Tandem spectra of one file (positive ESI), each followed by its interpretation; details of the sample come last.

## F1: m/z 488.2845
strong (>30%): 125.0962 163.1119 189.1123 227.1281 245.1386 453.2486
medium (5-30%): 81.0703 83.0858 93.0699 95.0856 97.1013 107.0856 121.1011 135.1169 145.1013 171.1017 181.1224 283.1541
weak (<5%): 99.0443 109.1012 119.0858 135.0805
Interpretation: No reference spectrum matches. Tentative formulas, best first: C24H42NO9+ (score 0.21, explains 100%). By mass alone: 171.1017 C9H15O3+, 163.1119 C11H15O+, 145.1013 C11H13+, 135.1169 C10H15+, 125.0962 C8H13O+, 121.1011 C9H13+, 107.0856 C8H11+, 97.1013 C7H13+, 95.0856 C7H11+, 93.0699 C7H9+, 83.0858 C6H11+, 81.0703 C6H9+. Observed at 281 s.

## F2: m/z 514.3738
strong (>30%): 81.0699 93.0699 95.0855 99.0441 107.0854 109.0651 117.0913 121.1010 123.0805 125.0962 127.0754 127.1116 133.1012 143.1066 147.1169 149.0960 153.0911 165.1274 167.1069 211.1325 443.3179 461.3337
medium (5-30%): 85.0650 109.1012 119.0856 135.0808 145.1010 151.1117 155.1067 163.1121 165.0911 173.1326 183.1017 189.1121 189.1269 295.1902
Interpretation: Tentative composition C28H52NO7+. This scan alone may not settle the call. Confidence 0.70. Observed at 282 s.
Peaks: 81.0699 C6H9+; 85.0650 C5H9O+; 93.0699 C7H9+; 95.0855 C7H11+; 99.0441 C5H7O2+; 107.0854 C8H11+; 109.0651 C7H9O+; 109.1012 C8H13+; 117.0913 C6H13O2+; 119.0856 C9H11+; 121.1010 C9H13+; 123.0805 C8H11O+; 125.0962 C8H13O+; 127.0754 C7H11O2+; 127.1116 C8H15O+; 133.1012 C10H13+; 135.0808 C9H11O+; 143.1066 C8H15O2+; 145.1010 C11H13+; 147.1169 C11H15+; 149.0960 C10H13O+; 151.1117 C10H15O+; 153.0911 C9H13O2+; 155.1067 C9H15O2+; 163.1121 C11H15O+; 165.0911 C10H13O2+; 165.1274 C11H17O+; 167.1069 C10H15O2+; 173.1326 C13H17+; 183.1017 C10H15O3+; 189.1121 C9H17O4+; 189.1269 C13H17O+; 211.1325 C12H19O3+; 295.1902 C17H27O4+

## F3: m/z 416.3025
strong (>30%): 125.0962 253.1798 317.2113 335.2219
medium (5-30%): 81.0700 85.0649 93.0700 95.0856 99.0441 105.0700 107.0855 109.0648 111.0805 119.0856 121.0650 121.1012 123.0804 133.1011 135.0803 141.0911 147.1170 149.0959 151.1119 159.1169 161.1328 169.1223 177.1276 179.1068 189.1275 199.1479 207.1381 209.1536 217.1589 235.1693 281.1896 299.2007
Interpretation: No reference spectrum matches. Tentative formulas, best first: C22H42NO6+ (score 0.27, explains 95%). By mass alone: 169.1223 C10H17O2+, 161.1328 C12H17+, 159.1169 C12H15+, 151.1119 C10H15O+, 149.0959 C10H13O+, 147.1170 C11H15+, 141.0911 C8H13O2+, 135.0803 C9H11O+, 133.1011 C10H13+, 125.0962 C8H13O+, 123.0804 C8H11O+, 121.1012 C9H13+, 121.0650 C8H9O+, 119.0856 C9H11+, 111.0805 C7H11O+, 109.0648 C7H9O+, 107.0855 C8H11+, 105.0700 C8H9+, 99.0441 C5H7O2+, 95.0856 C7H11+, 93.0700 C7H9+, 85.0649 C5H9O+, 81.0700 C6H9+. Observed at 289 s.

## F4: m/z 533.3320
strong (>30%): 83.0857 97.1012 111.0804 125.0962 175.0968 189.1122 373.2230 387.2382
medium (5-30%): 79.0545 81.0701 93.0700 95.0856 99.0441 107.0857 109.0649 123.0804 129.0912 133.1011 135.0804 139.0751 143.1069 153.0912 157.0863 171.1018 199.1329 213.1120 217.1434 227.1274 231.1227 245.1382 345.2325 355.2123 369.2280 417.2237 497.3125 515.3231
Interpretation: Tentative composition C27H49O10+. Observed at 290 s.
Peaks: 79.0545 C6H7+; 81.0701 C6H9+; 83.0857 C6H11+; 93.0700 C7H9+; 95.0856 C7H11+; 97.1012 C7H13+; 99.0441 C5H7O2+; 107.0857 C8H11+; 109.0649 C7H9O+; 111.0804 C7H11O+; 123.0804 C8H11O+; 125.0962 C8H13O+; 129.0912 C7H13O2+; 133.1011 C10H13+; 135.0804 C9H11O+; 139.0751 C8H11O2+; 143.1069 C8H15O2+; 153.0912 C9H13O2+; 157.0863 C8H13O3+; 171.1018 C9H15O3+; 175.0968 C8H15O4+; 189.1122 C9H17O4+; 199.1329 C11H19O3+; 213.1120 C11H17O4+; 217.1434 C11H21O4+; 227.1274 C12H19O4+; 231.1227 C11H19O5+; 245.1382 C12H21O5+; 355.2123 C19H31O6+; 369.2280 C20H33O6+; 373.2230 C19H33O7+; 387.2382 C20H35O7+; 497.3125 C27H45O8+ (loss of 2 H2O); 515.3231 C27H47O9+ (loss of H2O)

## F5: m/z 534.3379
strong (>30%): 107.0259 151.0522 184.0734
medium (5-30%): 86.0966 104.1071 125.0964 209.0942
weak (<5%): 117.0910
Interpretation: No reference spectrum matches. Tentative formulas, best first: C27H53NO5PS+ (score 0.16, explains 97%). By mass alone: 125.0964 C8H13O+, 104.1071 C5H14NO+, 86.0966 C5H12N+. Often a marker: 104.1071 (choline); isomers are possible. Observed at 291 s.

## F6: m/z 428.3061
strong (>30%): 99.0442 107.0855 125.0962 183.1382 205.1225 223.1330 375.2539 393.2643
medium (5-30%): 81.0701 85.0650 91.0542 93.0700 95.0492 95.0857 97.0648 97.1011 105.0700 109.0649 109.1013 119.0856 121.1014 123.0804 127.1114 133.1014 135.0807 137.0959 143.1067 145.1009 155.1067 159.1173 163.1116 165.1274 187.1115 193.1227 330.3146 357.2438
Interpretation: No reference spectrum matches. Formula: undetermined. By mass alone: 165.1274 C11H17O+, 163.1116 C11H15O+, 159.1173 C12H15+, 155.1067 C9H15O2+, 145.1009 C11H13+, 143.1067 C8H15O2+, 137.0959 C9H13O+, 135.0807 C9H11O+, 133.1014 C10H13+, 127.1114 C8H15O+, 125.0962 C8H13O+, 123.0804 C8H11O+, 121.1014 C9H13+, 119.0856 C9H11+, 109.1013 C8H13+, 109.0649 C7H9O+, 107.0855 C8H11+, 105.0700 C8H9+, 99.0442 C5H7O2+, 97.1011 C7H13+, 97.0648 C6H9O+, 95.0857 C7H11+, 95.0492 C6H7O+, 93.0700 C7H9+, 91.0542 C7H7+, 85.0650 C5H9O+, 81.0701 C6H9+. Observed at 291 s.

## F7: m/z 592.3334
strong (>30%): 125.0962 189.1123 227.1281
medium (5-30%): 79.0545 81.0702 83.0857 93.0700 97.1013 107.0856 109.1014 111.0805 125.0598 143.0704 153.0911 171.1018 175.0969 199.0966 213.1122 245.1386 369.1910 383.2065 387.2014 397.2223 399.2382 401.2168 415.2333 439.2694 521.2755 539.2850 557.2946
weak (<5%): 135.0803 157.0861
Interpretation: Tentative composition C28H50NO12+. Observed at 293 s.
Peaks: 79.0545 C6H7+; 81.0702 C6H9+; 83.0857 C6H11+; 93.0700 C7H9+; 97.1013 C7H13+; 107.0856 C8H11+; 109.1014 C8H13+; 111.0805 C7H11O+; 125.0598 C7H9O2+; 125.0962 C8H13O+; 135.0803 C9H11O+; 143.0704 C7H11O3+; 153.0911 C9H13O2+; 157.0861 C8H13O3+; 171.1018 C9H15O3+; 175.0969 C8H15O4+; 189.1123 C9H17O4+; 199.0966 C10H15O4+; 213.1122 C11H17O4+; 227.1281 C12H19O4+; 245.1386 C12H21O5+; 369.1910 C19H29O7+; 383.2065 C20H31O7+; 387.2014 C19H31O8+; 397.2223 C21H33O7+; 399.2382 C21H35O7+; 401.2168 C20H33O8+; 415.2333 C21H35O8+; 439.2694 C24H39O7+; 521.2755 C28H41O9+ (loss of H9NO3); 539.2850 C28H43O10+ (loss of 2 H2O + NH3); 557.2946 C28H45O11+ (loss of H2O + NH3)

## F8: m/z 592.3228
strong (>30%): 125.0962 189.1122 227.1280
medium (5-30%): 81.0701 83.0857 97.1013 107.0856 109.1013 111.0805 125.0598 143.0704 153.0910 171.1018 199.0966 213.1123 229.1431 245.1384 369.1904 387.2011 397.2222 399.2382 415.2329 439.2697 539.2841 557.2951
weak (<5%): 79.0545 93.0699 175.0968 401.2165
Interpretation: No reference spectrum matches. Tentative formulas, best first: C30H46N3O9+ (score 0.46, explains 97%). By mass alone: 171.1018 C9H15O3+, 143.0704 C7H11O3+, 125.0962 C8H13O+, 125.0598 C7H9O2+, 111.0805 C7H11O+, 109.1013 C8H13+, 107.0856 C8H11+, 97.1013 C7H13+, 83.0857 C6H11+, 81.0701 C6H9+. Observed at 293 s.

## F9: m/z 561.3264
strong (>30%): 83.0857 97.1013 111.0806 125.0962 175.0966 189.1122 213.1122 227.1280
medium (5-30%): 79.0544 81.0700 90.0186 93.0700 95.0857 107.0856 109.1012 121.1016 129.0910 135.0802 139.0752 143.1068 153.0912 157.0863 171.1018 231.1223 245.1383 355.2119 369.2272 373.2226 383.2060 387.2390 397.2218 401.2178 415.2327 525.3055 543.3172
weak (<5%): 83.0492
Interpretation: Tentative composition C28H49O11+. Observed at 297 s.
Peaks: 79.0544 C6H7+; 81.0700 C6H9+; 83.0492 C5H7O+; 83.0857 C6H11+; 93.0700 C7H9+; 95.0857 C7H11+; 97.1013 C7H13+; 107.0856 C8H11+; 109.1012 C8H13+; 111.0806 C7H11O+; 121.1016 C9H13+; 125.0962 C8H13O+; 129.0910 C7H13O2+; 135.0802 C9H11O+; 139.0752 C8H11O2+; 143.1068 C8H15O2+; 153.0912 C9H13O2+; 157.0863 C8H13O3+; 171.1018 C9H15O3+; 175.0966 C8H15O4+; 189.1122 C9H17O4+; 213.1122 C11H17O4+; 227.1280 C12H19O4+; 231.1223 C11H19O5+; 245.1383 C12H21O5+; 355.2119 C19H31O6+; 369.2272 C20H33O6+; 373.2226 C19H33O7+; 383.2060 C20H31O7+; 387.2390 C20H35O7+; 397.2218 C21H33O7+; 401.2178 C20H33O8+; 415.2327 C21H35O8+; 525.3055 C28H45O9+ (loss of 2 H2O); 543.3172 C28H47O10+ (loss of H2O)

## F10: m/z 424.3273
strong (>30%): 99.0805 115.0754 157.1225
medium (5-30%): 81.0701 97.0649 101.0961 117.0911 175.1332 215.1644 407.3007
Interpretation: Tentatively C=CCOCC(C)OCC(C)OCC(C)OCC(C)OCC(C)OCC(C)O (C21H42O7, [M+NH4]+). Likely class: Organooxygen compounds. Confidence 0.63. Observed at 298 s.
Peaks: 81.0701 C6H9+; 97.0649 C6H9O+; 99.0805 C6H11O+; 101.0961 C6H13O+; 115.0754 C6H11O2+; 117.0911 C6H13O2+; 157.1225 C9H17O2+; 175.1332 C9H19O3+; 215.1644 C12H23O3+; 407.3007 C21H43O7+ (loss of NH3)
Structure candidates for C21H42O7 [M+NH4]+, most likely first: C=CCOCC(C)OCC(C)OCC(C)OCC(C)OCC(C)OCC(C)O 0.63; other 0.37

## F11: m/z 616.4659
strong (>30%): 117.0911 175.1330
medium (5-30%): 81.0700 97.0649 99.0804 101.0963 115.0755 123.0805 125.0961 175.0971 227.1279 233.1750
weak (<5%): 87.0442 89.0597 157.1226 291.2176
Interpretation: Tentatively PPG (10), CC(O)COC(C)COC(C)COC(C)COC(C)COC(C)COC(C)COC(C)COC(C)COC(C)CO (C30H62O11, [M+NH4]+). Confidence 0.68. Observed at 298 s.
Peaks: 81.0700 C6H9+; 87.0442 C4H7O2+; 89.0597 C4H9O2+; 97.0649 C6H9O+; 99.0804 C6H11O+; 101.0963 C6H13O+; 115.0755 C6H11O2+; 117.0911 C6H13O2+; 123.0805 C8H11O+; 125.0961 C8H13O+; 157.1226 C9H17O2+; 175.0971 C8H15O4+; 175.1330 C9H19O3+; 227.1279 C12H19O4+; 233.1750 C12H25O4+; 291.2176 C15H31O5+
Structure candidates for C30H62O11 [M+NH4]+, most likely first: PPG (10), CC(O)COC(C)COC(C)COC(C)COC(C)COC(C)COC(C)COC(C)COC(C)COC(C)CO 0.68; CC(O)COC(C)COC(C)COC(C)COC(C)COCC(C)OCC(C)OCC(C)OCC(C)OCC(C)O 0.07; other 0.25

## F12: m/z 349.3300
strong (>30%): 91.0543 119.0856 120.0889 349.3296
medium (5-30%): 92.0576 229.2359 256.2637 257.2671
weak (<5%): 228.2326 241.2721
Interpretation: Likely formula C23H42NO ([M]+, ion C23H42NO+). Likely class: Benzene and substituted derivatives. What was isolated is the M+1 isotope of that ion. Confidence 0.76. Observed at 299 s.

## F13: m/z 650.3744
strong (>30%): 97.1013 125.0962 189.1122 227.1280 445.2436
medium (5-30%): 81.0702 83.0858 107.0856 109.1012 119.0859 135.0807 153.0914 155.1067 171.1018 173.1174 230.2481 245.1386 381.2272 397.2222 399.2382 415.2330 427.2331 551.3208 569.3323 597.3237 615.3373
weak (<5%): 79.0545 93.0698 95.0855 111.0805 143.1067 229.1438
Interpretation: Tentative composition C31H56NO13+. Observed at 299 s.
Peaks: 79.0545 C6H7+; 81.0702 C6H9+; 83.0858 C6H11+; 93.0698 C7H9+; 95.0855 C7H11+; 97.1013 C7H13+; 107.0856 C8H11+; 109.1012 C8H13+; 111.0805 C7H11O+; 119.0859 C9H11+; 125.0962 C8H13O+; 135.0807 C9H11O+; 143.1067 C8H15O2+; 153.0914 C9H13O2+; 155.1067 C9H15O2+; 171.1018 C9H15O3+; 173.1174 C9H17O3+; 189.1122 C9H17O4+; 227.1280 C12H19O4+; 229.1438 C12H21O4+; 230.2481 C14H32NO+; 245.1386 C12H21O5+; 381.2272 C21H33O6+; 397.2222 C21H33O7+; 399.2382 C21H35O7+; 415.2330 C21H35O8+; 427.2331 C22H35O8+; 445.2436 C22H37O9+; 551.3208 C30H47O9+ (loss of CH9NO4); 569.3323 C30H49O10+ (loss of CH7NO3); 615.3373 C31H51O12+ (loss of H2O + NH3)

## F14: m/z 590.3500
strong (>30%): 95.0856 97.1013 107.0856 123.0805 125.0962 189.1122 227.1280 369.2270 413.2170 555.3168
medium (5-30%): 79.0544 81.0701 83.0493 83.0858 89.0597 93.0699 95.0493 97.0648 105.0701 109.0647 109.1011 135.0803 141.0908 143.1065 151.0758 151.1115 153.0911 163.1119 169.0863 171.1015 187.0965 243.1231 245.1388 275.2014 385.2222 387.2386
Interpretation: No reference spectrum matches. Formula: undetermined. By mass alone: 171.1015 C9H15O3+, 169.0863 C9H13O3+, 163.1119 C11H15O+, 151.1115 C10H15O+, 151.0758 C9H11O2+, 143.1065 C8H15O2+, 141.0908 C8H13O2+, 135.0803 C9H11O+, 125.0962 C8H13O+, 123.0805 C8H11O+, 109.1011 C8H13+, 109.0647 C7H9O+, 107.0856 C8H11+, 105.0701 C8H9+, 97.1013 C7H13+, 97.0648 C6H9O+, 95.0856 C7H11+, 95.0493 C6H7O+, 93.0699 C7H9+, 89.0597 C4H9O2+, 83.0858 C6H11+, 83.0493 C5H7O+, 81.0701 C6H9+, 79.0544 C6H7+. Observed at 300 s.

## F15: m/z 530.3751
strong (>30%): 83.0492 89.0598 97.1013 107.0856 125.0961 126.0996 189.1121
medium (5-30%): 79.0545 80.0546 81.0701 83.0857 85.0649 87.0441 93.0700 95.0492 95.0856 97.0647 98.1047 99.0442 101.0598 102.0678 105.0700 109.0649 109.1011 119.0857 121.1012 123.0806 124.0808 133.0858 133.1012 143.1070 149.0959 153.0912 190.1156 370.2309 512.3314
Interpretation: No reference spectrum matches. Formula: undetermined. By mass alone: 149.0959 C10H13O+, 143.1070 C8H15O2+, 133.1012 C10H13+, 133.0858 C6H13O3+, 125.0961 C8H13O+, 123.0806 C8H11O+, 121.1012 C9H13+, 119.0857 C9H11+, 109.1011 C8H13+, 109.0649 C7H9O+, 107.0856 C8H11+, 105.0700 C8H9+, 101.0598 C5H9O2+, 99.0442 C5H7O2+, 97.1013 C7H13+, 97.0647 C6H9O+, 95.0856 C7H11+, 95.0492 C6H7O+, 93.0700 C7H9+, 89.0598 C4H9O2+, 87.0441 C4H7O2+, 85.0649 C5H9O+, 83.0857 C6H11+, 83.0492 C5H7O+, 81.0701 C6H9+, 79.0545 C6H7+. Often a marker: 89.0598 (polyethylene glycol unit); isomers are possible. Observed at 301 s.

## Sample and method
Study organism: Homo sapiens
Mass spectrometer: Q Exactive
Setting: house
Extract: ethanol
Material: surface swab
Project: Homechem LCMS data
